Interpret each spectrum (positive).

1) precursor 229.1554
70.066 21 C4H8N+
96.081 8 C6H10N+
98.060 3
114.056 9 C5H8NO2+
114.093 3
116.070 3
123.083 4
124.075 7
142.087 100 C7H12NO2+ (loss of C4H9NO)
143.090 6
151.125 3
152.129 3
170.080 4
229.155 80 precursor
Annotation?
Tentatively Tmap, CC(C(=O)N1CCCC1C(=O)[O-])[N+](C)(C)C (C11H21N2O3, [M]+). Observed at 0.5 min.
Chance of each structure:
- Tmap, CC(C(=O)N1CCCC1C(=O)[O-])[N+](C)(C)C as [M]+: 0.66
- C[N+](C)(C)CCC(=O)N1CCCC1C(=O)O as [M]+ (in silico): 0.03
- not listed: 0.31

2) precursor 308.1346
83.063 10
86.097 11
121.029 12 C7H5O2+
122.072 100 C8H10O+•
136.078 27
144.048 35
150.057 11
164.082 50
165.056 22 C9H9O3+
182.079 10
213.125 13
226.108 15 C11H16NO4+ (loss of CH6O4)
244.119 40 C11H18NO5+ (loss of CH2O2 + H2O)
272.114 15 C12H18NO6+ (loss of 2 H2O)
Which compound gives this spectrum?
Best ion formula, uncertain: C12H22NO8+. The call may need more than this one scan. Observed at 0.5 min.

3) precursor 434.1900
120.082 8 C8H10N+
127.087 13 C6H11N2O+
169.097 54 C8H13N2O2+
201.070 27
235.058 9
240.171 12 C12H22N3O2+
257.198 11 C12H25N4O2+
272.144 14 C12H22N3O2S+
306.132 16 C12H24N3O2S2+
323.156 18 C15H23N4O2S+
374.168 10 C15H28N5O2S2+ (loss of C2H4O2)
392.180 20 C15H30N5O3S2+ (loss of C2H2O)
416.184 8
434.188 100 precursor
What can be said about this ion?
Likely formula C17H31N5O4S2 ([M+H]+, ion C17H32N5O4S2+). This scan alone may not settle the call. Observed at 0.6 min.

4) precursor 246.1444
70.064 12
79.055 12 C6H7+
84.081 21 C5H10N+
85.041 16 C3H5N2O+
110.025 44 C5H4NO2+
113.109 45 C6H13N2+
114.113 12
124.077 16 C7H10NO+
127.049 16
128.054 13
141.103 100 C7H13N2O+
151.121 15
166.086 35
181.097 16 C9H13N2O2+ (loss of CH7NO2)
What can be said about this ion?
[M+H]+ of C10H19N3O4; a weak lead is Asn-Leu, CC(C)CC(NC(=O)C(N)CC(N)=O)C(=O)O or something close to it. Class: Carboxylic acids and derivatives. Observed at 0.7 min.
Chance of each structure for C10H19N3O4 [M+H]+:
- Asn-Leu, CC(C)CC(NC(=O)C(N)CC(N)=O)C(=O)O: 0.58
- Asparaginyl-Isoleucine, CCC(C)C(NC(=O)C(N)CC(N)=O)C(=O)O: 0.04
- not listed: 0.38

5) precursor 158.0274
80.049 3
98.059 6
100.078 15
109.077 7
112.023 61 C5H6NS+ (loss of CH2O2)
113.030 100
114.029 4
115.025 4
141.069 3
158.028 55 precursor
Which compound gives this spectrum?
Likely Cc1ncsc1CC(=O)O (C6H7NO2S, [M+H]+). Observed at 0.7 min.
Chance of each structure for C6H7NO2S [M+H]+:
- Cc1ncsc1CC(=O)O: 0.73
- not listed: 0.27

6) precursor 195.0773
65.040 6
70.067 2
92.050 36 C6H6N+ (piece *c1ccc(N)cc1)
103.056 2
107.049 10 C7H7O+ (loss of C2H4N2O2)
111.046 2
119.050 2
120.045 100 C7H6NO+ (piece *C(=O)c1ccc(N)cc1)
121.029 17 C7H5O2+ (loss of C2H6N2O)
122.032 2
135.045 10 C8H7O2+ (loss of CH4N2O)
136.046 2
136.081 3
What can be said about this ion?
Likely 4-Aminohippuric acid, Nc1ccc(C(=O)NCC(=O)O)cc1 (C9H10N2O3, [M+H]+). Observed at 0.9 min.
Chance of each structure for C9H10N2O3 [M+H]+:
- 4-Aminohippuric acid, Nc1ccc(C(=O)NCC(=O)O)cc1: 0.82
- not listed: 0.18

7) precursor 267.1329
74.062 14
97.063 6
97.969 16
105.073 8
109.101 7 C8H13+
110.070 13
120.082 100 C8H10N+
121.084 7
123.082 17
129.103 7 C6H13N2O+
146.062 7 C9H8NO+
158.098 8 C11H12N+
162.025 8
166.089 23
What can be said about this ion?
[M+H]+ of C13H18N2O4; a weak lead is H-Thr-Phe-OH, CC(O)C(N)C(=O)NC(Cc1ccccc1)C(=O)O or something close to it. This scan alone may not settle the call. Observed at 1.4 min.
Chance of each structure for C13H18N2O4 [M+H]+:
- H-Thr-Phe-OH, CC(O)C(N)C(=O)NC(Cc1ccccc1)C(=O)O: 0.20
- not listed: 0.80

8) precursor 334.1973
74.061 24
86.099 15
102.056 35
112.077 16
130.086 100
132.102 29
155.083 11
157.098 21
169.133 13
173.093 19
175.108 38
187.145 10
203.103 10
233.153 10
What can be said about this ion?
Low-mass fragments fit 112.077 C6H10NO+, 102.056 C4H8NO2+, 74.061 C3H8NO+. Formula: undetermined. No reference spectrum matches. Observed at 1.8 min.

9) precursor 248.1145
97.065 7 C6H9O+
129.069 16
156.080 10
189.101 11 C9H11N5+•
202.072 35 C9H8N5O+ (loss of C2H6O)
203.079 15
214.075 10
215.080 80 C10H9N5O+•
216.086 15
217.097 47 C10H11N5O+•
218.102 8
230.103 100
231.108 9
248.114 84 precursor
What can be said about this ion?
Likely formula C11H13N5O2 ([M+H]+, ion C11H14N5O2+). Observed at 1.9 min.
Chance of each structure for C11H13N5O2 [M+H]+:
- CC(CO)c1cn2c3nc[nH]c3c(=O)n(C)c2n1 (in silico): 0.14
- not listed: 0.86

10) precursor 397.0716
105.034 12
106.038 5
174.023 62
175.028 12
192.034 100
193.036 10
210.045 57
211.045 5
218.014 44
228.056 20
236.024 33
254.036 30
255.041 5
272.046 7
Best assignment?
Tentative formulas, best first: C16H17N2O8S+ (score 0.38, explains 98%). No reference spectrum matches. Observed at 2.0 min.

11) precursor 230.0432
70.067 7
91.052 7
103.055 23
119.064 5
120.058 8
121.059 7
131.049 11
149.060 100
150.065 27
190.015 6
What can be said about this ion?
Low-mass fragments fit 103.055 C8H7+. Tentative formulas, best first: C5H13NO7P+ (score 0.13, explains 52%); C10H9NNaO4+ (score 0.09, explains 67%). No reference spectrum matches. Observed at 2.2 min.

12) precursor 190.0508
89.040 16 C7H5+
107.051 5
115.055 6 C9H7+ (loss of CHNO3)
116.050 30 C8H6N+ (loss of C2H2O3)
117.054 6
133.064 8
134.060 16
142.070 6
144.046 76 C9H6NO+ (loss of CH2O2)
162.056 100 C9H8NO2+ (loss of CO)
163.060 16
What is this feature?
Tentatively Kynurenic acid, O=C(O)c1cc(=O)c2ccccc2[nH]1 (C10H7NO3, [M+H]+). Observed at 2.3 min.
Chance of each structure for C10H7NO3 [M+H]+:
- Kynurenic acid, O=C(O)c1cc(=O)c2ccccc2[nH]1: 0.69
- 8-hydroxy-2-quinolinecarboxylic acid, O=C(O)c1ccc2cccc(O)c2n1: 0.05
- not listed: 0.26

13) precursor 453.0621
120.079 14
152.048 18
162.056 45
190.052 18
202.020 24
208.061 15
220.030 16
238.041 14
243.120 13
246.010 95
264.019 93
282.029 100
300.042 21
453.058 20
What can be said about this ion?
Tentative formulas, best first: C18H17N2O10S+ (score 0.16, explains 96%). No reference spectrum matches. Observed at 2.3 min.

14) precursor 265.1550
84.045 3
84.081 3
103.055 17 C8H7+
110.071 4
120.081 100 C8H10N+
121.085 11
123.080 4
130.050 3
131.086 2
134.063 2
136.076 6 C8H10NO+
162.056 7 C9H8NO2+
189.065 3
246.098 2
Identity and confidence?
[M+H]+ of C14H20N2O3; a weak lead is Phenylalanylvaline, CC(C)C(NC(=O)C(N)Cc1ccccc1)C(=O)O or something close to it. Class: Carboxylic acids and derivatives. Observed at 2.4 min.
Chance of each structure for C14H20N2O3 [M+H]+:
- Phenylalanylvaline, CC(C)C(NC(=O)C(N)Cc1ccccc1)C(=O)O: 0.64
- not listed: 0.36

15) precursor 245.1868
84.081 9 C5H10N+
86.097 100 C5H12N+
87.100 7
110.072 15
119.086 6 C9H11+
120.082 9 C8H10N+
121.066 6 C8H9O+
129.102 6
130.066 9 C9H8N+
161.047 6
162.054 19
163.059 25
164.062 8
199.089 6
Best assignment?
Likely formula C12H24N2O3 ([M+H]+, ion C12H25N2O3+). Class: Carboxylic acids and derivatives. Observed at 2.4 min.

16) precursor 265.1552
72.082 31 C4H10N+
73.083 3
84.081 4 C5H10N+
91.053 3
103.054 6 C8H7+
107.053 3
110.074 6
116.073 9
120.082 100 C8H10N+
121.086 8
129.103 3
130.065 3
149.062 6
166.088 18
What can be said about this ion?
Likely formula C14H20N2O3 ([M+H]+, ion C14H21N2O3+). Observed at 2.6 min.
Chance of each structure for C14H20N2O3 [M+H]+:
- Valylphenylalanine, CC(C)C(N)C(=O)NC(Cc1ccccc1)C(=O)O: 0.10
- not listed: 0.90

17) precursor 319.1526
132.045 11 C8H6NO+
150.057 7 C8H8NO2+
151.063 5 C6H7N4O+
187.089 4
231.078 33 C12H11N2O3+ (loss of C2H8N4)
232.080 4
233.141 8 C12H17N4O+ (loss of C2H2N2O2)
259.121 38 C13H15N4O2+ (loss of CH4N2O)
260.121 5
277.131 100 C13H17N4O3+ (loss of CH2N2)
278.133 10
284.115 24 C14H14N5O2+ (loss of H2O + NH3)
302.126 24 C14H16N5O3+ (loss of NH3)
319.151 10 precursor
Which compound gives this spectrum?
Best ion formula, uncertain: C14H19N6O3+. This scan alone may not settle the call. Observed at 2.7 min.

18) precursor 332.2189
70.066 9 C4H8N+
84.082 9
86.097 17 C5H12N+
105.058 14 C7H7N+•
110.072 10 C5H8N3+
120.080 13
132.045 100 C8H6NO+
136.077 9 C8H10NO+
137.047 15 C7H7NO2+•
150.060 10
157.134 8 C8H17N2O+
173.130 32 C8H17N2O2+
244.109 37
330.120 69
Identity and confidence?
Best ion formula, uncertain: C15H30N3O5+. Observed at 2.8 min.

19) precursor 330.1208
84.082 7 C5H10N+
86.097 9
105.058 11 C7H7N+•
110.073 16 C5H8N3+
116.071 5 C5H10NO2+
120.081 14 C8H10N+
132.045 100 C8H6NO+
133.050 8
137.048 26 C7H7NO2+•
141.104 5
216.113 9 C12H14N3O+
244.108 38
313.094 6 C15H13N4O4+ (loss of NH3)
330.121 55 precursor
Identity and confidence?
Likely formula C15H15N5O4 ([M+H]+, ion C15H16N5O4+). This scan alone may not settle the call. Observed at 2.8 min.

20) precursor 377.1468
70.067 6
86.098 8 C5H12N+
120.081 12 C8H10N+
129.102 7
136.077 6 C8H10NO+
164.072 10 C9H10NO2+
172.087 23 C10H10N3+
198.069 7
200.081 6
216.076 10
243.089 100
244.091 13
359.136 7 C17H19N4O5+ (loss of H2O)
377.147 28 precursor
What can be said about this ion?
Likely Riboflavin, Cc1cc2nc3c(=O)[nH]c(=O)nc-3n(CC(O)C(O)C(O)CO)c2cc1C (C17H20N4O6, [M+H]+). Observed at 3.0 min.
Chance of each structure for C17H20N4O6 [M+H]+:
- Riboflavin, Cc1cc2nc3c(=O)[nH]c(=O)nc-3n(CC(O)C(O)C(O)CO)c2cc1C: 0.88
- not listed: 0.12

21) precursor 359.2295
86.097 100 C5H12N+
110.071 25 C5H8N3+
120.081 23 C8H10N+
129.103 32 C6H13N2O+
141.102 60 C7H13N2O+
155.119 50 C8H15N2O+
166.086 46 C9H12NO2+
183.114 36 C9H15N2O2+
187.106 20
188.072 30 C11H10NO2+
200.138 75
211.107 18
212.093 26 C10H14NO4+
229.118 18
Which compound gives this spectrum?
[M+H]+ of C16H30N4O5; a weak lead is Asn-Ile-Leu, CCC(C)C(NC(=O)C(N)CC(N)=O)C(=O)NC(CC(C)C)C(=O)O or something close to it. Observed at 3.2 min.

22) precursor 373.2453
83.062 16 C4H7N2+
84.046 22 C4H6NO+
86.097 56 C5H12N+
110.072 11 C5H8N3+
129.067 21 C5H9N2O2+
132.103 24 C6H14NO2+
141.067 14 C6H9N2O2+
157.133 14
169.134 16 C9H17N2O+
196.145 100 C10H18N3O+
197.129 65 C10H17N2O2+
214.155 34
224.141 15 C11H18N3O2+
355.238 14 C17H31N4O4+ (loss of H2O)
Which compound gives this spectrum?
[M+H]+ of C17H32N4O5; a weak lead is Gln-Leu-Ile, CCC(C)C(NC(=O)C(CC(C)C)NC(=O)C(N)CCC(N)=O)C(=O)O or something close to it. Observed at 3.2 min.
Chance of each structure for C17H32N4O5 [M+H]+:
- Gln-Ile-Leu, CCC(C)C(NC(=O)C(N)CCC(N)=O)C(=O)NC(CC(C)C)C(=O)O: 0.13
- Gln-Leu-Leu, CC(C)CC(NC(=O)C(CC(C)C)NC(=O)C(N)CCC(N)=O)C(=O)O: 0.12
- Gln-Leu-Ile, CCC(C)C(NC(=O)C(CC(C)C)NC(=O)C(N)CCC(N)=O)C(=O)O: 0.08
- Gln-Ile-Ile, CCC(C)C(NC(=O)C(NC(=O)C(N)CCC(N)=O)C(C)CC)C(=O)O: 0.06
- not listed: 0.61

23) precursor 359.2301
86.098 92 C5H12N+
87.056 12 C3H7N2O+
98.025 13 C4H4NO2+
113.108 12 C6H13N2+
132.102 19 C6H14NO2+
138.092 24 C8H12NO+
141.103 56 C7H13N2O+
155.119 99 C8H15N2O+
166.087 28 C9H12NO2+
171.114 12 C8H15N2O2+
183.114 62 C9H15N2O2+
200.140 100 C9H18N3O2+
201.138 15
325.177 11
Which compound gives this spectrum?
Likely formula C16H30N4O5 ([M+H]+, ion C16H31N4O5+). Observed at 3.2 min.
Chance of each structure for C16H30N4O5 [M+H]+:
- Asn-Leu-Leu, CC(C)CC(NC(=O)C(CC(C)C)NC(=O)C(N)CC(N)=O)C(=O)O: 0.30
- not listed: 0.70

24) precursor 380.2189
74.061 6 C3H8NO+
86.098 24 C5H12N+
101.072 11 C4H9N2O+
110.073 4
120.044 3
120.081 11 C8H10N+
126.129 4
142.123 19 C8H16NO+
143.120 7
166.087 3
169.135 5 C9H17N2O+
187.145 100 C9H19N2O2+
188.149 10
215.139 3
Annotation?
Likely formula C19H29N3O5 ([M+H]+, ion C19H30N3O5+). Observed at 3.3 min.
Chance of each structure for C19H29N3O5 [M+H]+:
- Thr-Leu-Phe, CC(C)CC(NC(=O)C(N)C(C)O)C(=O)NC(Cc1ccccc1)C(=O)O: 0.12
- Thr-Ile-Phe, CCC(C)C(NC(=O)C(N)C(C)O)C(=O)NC(Cc1ccccc1)C(=O)O: 0.11
- not listed: 0.77

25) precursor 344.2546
70.067 6
72.082 21 C4H10N+
84.082 4
85.029 8 C4H5O2+
86.097 100 C5H12N+
87.100 5
119.084 6
120.081 5 C8H10N+
132.103 12 C6H14NO2+
137.096 11 C9H13O+
185.165 82 C10H21N2O+
186.168 5
213.159 12
231.170 16 C11H23N2O3+
What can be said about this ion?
[M+H]+ of C17H33N3O4; a weak lead is Val-Leu-Ile, CCC(C)C(NC(=O)C(CC(C)C)NC(=O)C(N)C(C)C)C(=O)O or something close to it. Observed at 3.4 min.
Chance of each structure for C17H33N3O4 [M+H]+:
- Val-Ile-Ile, CCC(C)C(NC(=O)C(NC(=O)C(N)C(C)C)C(C)CC)C(=O)O: 0.06
- Val-Ile-Leu, CCC(C)C(NC(=O)C(N)C(C)C)C(=O)NC(CC(C)C)C(=O)O: 0.04
- Val-Leu-Ile, CCC(C)C(NC(=O)C(CC(C)C)NC(=O)C(N)C(C)C)C(=O)O: 0.03
- not listed: 0.87

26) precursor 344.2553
72.082 32 C4H10N+
84.081 2
86.097 100 C5H12N+
87.100 8
110.073 3
120.081 4
132.104 6 C6H14NO2+
157.079 3
157.170 2
185.165 58 C10H21N2O+
186.169 4
213.159 7
231.172 3
245.187 14 C12H25N2O3+ (loss of C5H9NO)
Best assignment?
[M+H]+ of C17H33N3O4; a weak lead is Val-Leu-Ile, CCC(C)C(NC(=O)C(CC(C)C)NC(=O)C(N)C(C)C)C(=O)O or something close to it. Observed at 3.4 min.
Chance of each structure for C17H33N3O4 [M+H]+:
- Val-Ile-Ile, CCC(C)C(NC(=O)C(NC(=O)C(N)C(C)C)C(C)CC)C(=O)O: 0.06
- Val-Ile-Leu, CCC(C)C(NC(=O)C(N)C(C)C)C(=O)NC(CC(C)C)C(=O)O: 0.04
- Val-Leu-Ile, CCC(C)C(NC(=O)C(CC(C)C)NC(=O)C(N)C(C)C)C(=O)O: 0.03
- not listed: 0.87

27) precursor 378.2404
70.066 11 C4H8N+
72.082 26 C4H10N+
86.098 72 C5H12N+
120.082 82 C8H10N+
121.085 10
125.096 11 C8H13O+
132.084 14
166.086 11 C9H12NO2+
185.166 100 C10H21N2O+
187.089 14
213.160 11 C11H21N2O2+
216.111 10
229.154 33
263.143 15 C19H19O+
Which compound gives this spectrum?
[M+H]+ of C20H31N3O4; a weak lead is Val-Phe-Ile, CCC(C)C(NC(=O)C(Cc1ccccc1)NC(=O)C(N)C(C)C)C(=O)O or something close to it. Observed at 3.6 min.

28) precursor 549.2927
86.097 8 C5H12N+
100.076 15 C5H10NO+
116.071 30 C5H10NO2+
120.081 27 C8H10N+
146.082 100 C6H12NO3+
147.085 7
239.175 11 C13H23N2O2+
259.166 61 C12H23N2O4+
260.169 10
263.139 43 C14H19N2O3+
264.143 7
287.161 33 C13H23N2O5+
288.165 5
434.227 5
Identity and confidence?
Best ion formula, uncertain: C27H41N4O8+. Observed at 3.6 min.

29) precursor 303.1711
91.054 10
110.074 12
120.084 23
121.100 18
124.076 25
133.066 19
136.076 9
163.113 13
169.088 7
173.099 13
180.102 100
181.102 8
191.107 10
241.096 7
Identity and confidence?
Likely formula C17H22N2O3 ([M+H]+, ion C17H23N2O3+). Observed at 3.6 min.

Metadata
Organism: Mus musculus
Mass spectrometer: maXis
Preparation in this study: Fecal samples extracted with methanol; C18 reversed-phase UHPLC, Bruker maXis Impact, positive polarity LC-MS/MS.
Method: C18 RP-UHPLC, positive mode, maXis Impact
Material: feces
Extract: methanol
Study: SEED Mouse Fecal
